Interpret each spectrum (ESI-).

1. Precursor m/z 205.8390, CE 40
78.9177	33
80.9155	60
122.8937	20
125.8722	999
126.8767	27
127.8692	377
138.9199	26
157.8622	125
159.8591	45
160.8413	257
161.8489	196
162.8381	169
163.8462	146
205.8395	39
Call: Likely inorganic or metal-containing ion. (p = 0.80). Retention time: 6.1 min.

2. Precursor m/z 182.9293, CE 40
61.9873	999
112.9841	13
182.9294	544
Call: Likely inorganic or metal-containing ion. (p = 0.80). Retention time: 6.1 min.

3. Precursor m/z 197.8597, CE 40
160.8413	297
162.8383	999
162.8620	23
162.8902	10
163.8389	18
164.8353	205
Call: Likely inorganic or metal-containing ion. (p = 0.80) The spectrum may be mixed. Retention time: 6.1 min.

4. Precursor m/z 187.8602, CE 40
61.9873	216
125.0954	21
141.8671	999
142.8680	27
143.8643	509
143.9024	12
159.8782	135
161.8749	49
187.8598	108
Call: Likely inorganic or metal-containing ion. (p = 0.80). Retention time: 6.1 min.

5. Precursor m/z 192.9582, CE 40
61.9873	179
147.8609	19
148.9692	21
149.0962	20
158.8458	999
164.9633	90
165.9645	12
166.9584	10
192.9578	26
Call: Likely inorganic or metal-containing ion. (p = 0.80). Retention time: 6.1 min.

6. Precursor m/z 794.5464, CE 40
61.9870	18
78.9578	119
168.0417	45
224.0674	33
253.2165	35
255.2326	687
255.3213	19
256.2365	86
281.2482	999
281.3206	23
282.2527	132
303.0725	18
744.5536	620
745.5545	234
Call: Tentative composition C42H82ClNO8P-. Retention time: 6.1 min.

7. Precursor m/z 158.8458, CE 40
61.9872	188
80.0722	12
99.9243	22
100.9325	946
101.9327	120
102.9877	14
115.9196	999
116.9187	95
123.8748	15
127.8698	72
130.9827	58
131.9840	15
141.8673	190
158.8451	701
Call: Likely inorganic or metal-containing ion. (p = 0.80) The spectrum may be mixed. Retention time: 6.1 min.

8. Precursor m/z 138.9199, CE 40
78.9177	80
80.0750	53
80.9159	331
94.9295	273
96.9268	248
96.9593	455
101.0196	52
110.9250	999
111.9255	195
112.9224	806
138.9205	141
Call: Likely inorganic or metal-containing ion. (p = 0.80). Retention time: 6.1 min.

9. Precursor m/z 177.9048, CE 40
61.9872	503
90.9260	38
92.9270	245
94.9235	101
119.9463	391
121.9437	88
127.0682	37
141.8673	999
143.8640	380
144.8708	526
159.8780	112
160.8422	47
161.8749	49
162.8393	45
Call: Likely inorganic or metal-containing ion. (p = 0.80). Retention time: 6.1 min.

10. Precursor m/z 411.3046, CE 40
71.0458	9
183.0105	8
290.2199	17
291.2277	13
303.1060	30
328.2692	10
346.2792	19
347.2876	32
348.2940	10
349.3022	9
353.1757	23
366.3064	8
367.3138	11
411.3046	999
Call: Precursor loses CO2 to 367.3138, CH2O2 + H2O to 347.2876. Retention time: 6.1 min.

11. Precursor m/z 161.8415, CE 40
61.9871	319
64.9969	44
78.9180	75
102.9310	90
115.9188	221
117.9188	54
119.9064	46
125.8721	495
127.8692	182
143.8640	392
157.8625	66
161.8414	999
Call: Likely inorganic or metal-containing ion. (p = 0.80). Retention time: 6.1 min.

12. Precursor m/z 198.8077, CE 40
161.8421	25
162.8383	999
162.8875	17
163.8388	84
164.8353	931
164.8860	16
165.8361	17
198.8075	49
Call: Likely inorganic or metal-containing ion. (p = 0.80). Retention time: 6.1 min.

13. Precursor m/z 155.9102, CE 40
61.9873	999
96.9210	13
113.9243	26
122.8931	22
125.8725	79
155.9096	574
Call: Likely inorganic or metal-containing ion. (p = 0.80). Retention time: 6.1 min.

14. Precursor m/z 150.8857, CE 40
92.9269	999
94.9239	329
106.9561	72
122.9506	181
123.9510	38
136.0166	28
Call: Likely inorganic or metal-containing ion. (p = 0.80). Retention time: 6.1 min.

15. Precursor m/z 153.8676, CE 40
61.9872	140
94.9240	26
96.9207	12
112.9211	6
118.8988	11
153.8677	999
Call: Likely inorganic or metal-containing ion. A better scan would help confirm this. (p = 0.78). Retention time: 6.1 min.

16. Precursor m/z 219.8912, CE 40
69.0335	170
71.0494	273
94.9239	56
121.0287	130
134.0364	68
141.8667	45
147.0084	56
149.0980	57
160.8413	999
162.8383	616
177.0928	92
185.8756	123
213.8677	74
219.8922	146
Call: Likely inorganic or metal-containing ion. (p = 0.80). Retention time: 6.1 min.

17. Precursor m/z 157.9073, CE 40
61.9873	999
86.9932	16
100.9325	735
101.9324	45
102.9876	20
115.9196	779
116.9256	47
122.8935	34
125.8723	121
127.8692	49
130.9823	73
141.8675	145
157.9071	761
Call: Likely inorganic or metal-containing ion. (p = 0.80). Retention time: 6.1 min.

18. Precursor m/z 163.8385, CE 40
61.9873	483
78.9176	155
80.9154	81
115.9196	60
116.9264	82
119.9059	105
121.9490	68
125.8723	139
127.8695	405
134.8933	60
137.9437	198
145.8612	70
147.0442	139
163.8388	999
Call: Likely inorganic or metal-containing ion. (p = 0.80) The spectrum may be mixed. Retention time: 6.1 min.

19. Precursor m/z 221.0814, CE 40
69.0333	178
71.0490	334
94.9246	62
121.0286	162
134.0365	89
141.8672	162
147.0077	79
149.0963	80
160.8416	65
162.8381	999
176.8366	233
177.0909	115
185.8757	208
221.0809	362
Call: The ion is C12H13O4-. Some main peaks are unassigned, so the spectrum may be mixed. Retention time: 6.1 min.

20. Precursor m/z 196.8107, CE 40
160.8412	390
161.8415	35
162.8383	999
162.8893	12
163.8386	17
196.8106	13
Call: Likely inorganic or metal-containing ion. (p = 0.80). Retention time: 6.1 min.

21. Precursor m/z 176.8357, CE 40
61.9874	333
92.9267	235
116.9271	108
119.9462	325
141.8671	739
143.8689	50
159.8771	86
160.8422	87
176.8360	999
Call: Likely inorganic or metal-containing ion. (p = 0.80). Retention time: 6.1 min.

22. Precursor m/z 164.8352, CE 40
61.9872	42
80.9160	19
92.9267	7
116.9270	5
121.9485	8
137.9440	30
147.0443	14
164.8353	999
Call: Likely inorganic or metal-containing ion. (p = 0.80). Retention time: 6.1 min.

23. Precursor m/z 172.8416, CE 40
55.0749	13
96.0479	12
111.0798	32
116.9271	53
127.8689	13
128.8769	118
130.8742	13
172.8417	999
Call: Likely inorganic or metal-containing ion. A better scan would help confirm this. (p = 0.78). Retention time: 6.1 min.

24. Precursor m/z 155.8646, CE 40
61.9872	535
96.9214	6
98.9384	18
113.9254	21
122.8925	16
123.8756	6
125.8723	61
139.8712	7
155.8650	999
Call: Likely inorganic or metal-containing ion. (p = 0.80). Retention time: 6.1 min.

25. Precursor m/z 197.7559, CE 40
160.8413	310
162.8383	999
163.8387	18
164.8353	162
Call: Likely inorganic or metal-containing ion. (p = 0.80) The spectrum may be mixed. Retention time: 6.1 min.

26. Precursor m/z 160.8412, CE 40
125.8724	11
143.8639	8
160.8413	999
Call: Likely inorganic or metal-containing ion. A better scan would help confirm this. (p = 0.78). Retention time: 6.1 min.

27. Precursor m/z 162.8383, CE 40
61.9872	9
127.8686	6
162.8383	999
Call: Likely inorganic or metal-containing ion. A better scan would help confirm this. (p = 0.78). Retention time: 6.1 min.

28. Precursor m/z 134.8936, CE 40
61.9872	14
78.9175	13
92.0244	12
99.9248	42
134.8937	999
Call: Likely inorganic or metal-containing ion. (p = 0.80). Retention time: 6.1 min.

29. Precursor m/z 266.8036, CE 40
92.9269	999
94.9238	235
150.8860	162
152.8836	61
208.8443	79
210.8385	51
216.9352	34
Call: Likely inorganic or metal-containing ion. (p = 0.80). Retention time: 6.1 min.

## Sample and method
Sample origin: Homo sapiens
Acquired on: Thermo Q Exactive HF-X Orbitrap
Strain: SNU-668 Erastin-resistant
Material: gastric cancer cells
Method: negative ion mode
Genotype: non-targeting control shRNA
Sample: chromatography: Reversed phase; ACQUITY UPLC HSS T3 (100 x 2.1 mm, 1.8 µm); treatment: Control
Project: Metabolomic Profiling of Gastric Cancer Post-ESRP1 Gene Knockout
